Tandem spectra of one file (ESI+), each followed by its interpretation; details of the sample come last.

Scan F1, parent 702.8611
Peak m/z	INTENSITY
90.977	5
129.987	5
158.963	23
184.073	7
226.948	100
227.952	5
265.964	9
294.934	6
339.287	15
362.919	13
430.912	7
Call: Likely salt cluster ion: C7H14O21P2Na9+. A better scan would help confirm this. Retention time: 11.0 min.

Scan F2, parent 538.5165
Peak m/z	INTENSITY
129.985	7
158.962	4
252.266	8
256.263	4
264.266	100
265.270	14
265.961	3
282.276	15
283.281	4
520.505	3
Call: The ion is C34H68NO3+. A better scan would help confirm this. Some main peaks are unassigned, so the spectrum may be mixed. Retention time: 10.8 min.

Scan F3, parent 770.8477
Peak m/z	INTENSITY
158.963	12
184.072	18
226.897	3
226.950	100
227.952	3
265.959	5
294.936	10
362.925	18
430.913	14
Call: Likely salt cluster ion: C11H7O18F6Na10+. Retention time: 11.7 min.

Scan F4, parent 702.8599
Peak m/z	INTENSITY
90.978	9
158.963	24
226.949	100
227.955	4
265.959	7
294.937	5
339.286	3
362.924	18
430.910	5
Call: Likely salt cluster ion: C7H14O21P2Na9+. A better scan would help confirm this. Retention time: 11.6 min.

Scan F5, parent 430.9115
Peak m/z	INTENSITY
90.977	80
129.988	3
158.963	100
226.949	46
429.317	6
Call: Reads as inorganic or metal-containing ion. Retention time: 11.6 min.

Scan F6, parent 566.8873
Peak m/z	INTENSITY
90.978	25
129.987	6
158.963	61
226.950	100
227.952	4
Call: Reads as inorganic or metal-containing ion. Retention time: 11.7 min.

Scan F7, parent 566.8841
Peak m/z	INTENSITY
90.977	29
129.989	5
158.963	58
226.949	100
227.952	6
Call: Reads as inorganic or metal-containing ion. Retention time: 11.1 min.

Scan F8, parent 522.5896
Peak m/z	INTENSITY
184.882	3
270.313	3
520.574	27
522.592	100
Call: Reads as inorganic or metal-containing ion. A better scan would help confirm this. Retention time: 10.3 min.

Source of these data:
Species: Mus musculus
MS platform: impact
Preparation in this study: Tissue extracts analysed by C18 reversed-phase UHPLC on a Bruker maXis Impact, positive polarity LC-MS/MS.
Method: C18 RP-UHPLC positive maXis Impact
Material: uterus
Treatment: Candida colonization
Repository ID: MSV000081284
